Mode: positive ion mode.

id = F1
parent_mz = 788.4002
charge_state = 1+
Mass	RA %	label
70.0654	33	C4H8N+
126.0550	19	C6H8NO2+
138.0549	16	C7H8NO2+
144.0655	6	C6H10NO3+
168.0656	5	C8H10NO3+
171.1128	15	C8H15N2O2+
186.0761	7	C8H12NO4+
199.1075	8	C9H15N2O3+
204.0868	10	C8H14NO5+
217.1185	46	C9H17N2O4+
314.1703	100	C14H24N3O5+
315.1731	7
385.2085	6	C17H29N4O6+
415.2182	10
Result: Ion formula probably C46H54N5O7+. Estimated probability 0.53. Elutes at 2.2 min.

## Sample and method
Organism: Homo sapiens
MS platform: Q Exactive
Study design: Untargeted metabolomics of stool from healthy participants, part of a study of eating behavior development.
Method: C18 RP-UHPLC, Q Exactive, positive mode
Material: stool
Extract: ethanol-water (9:1)
Clinical group: healthy
Dataset: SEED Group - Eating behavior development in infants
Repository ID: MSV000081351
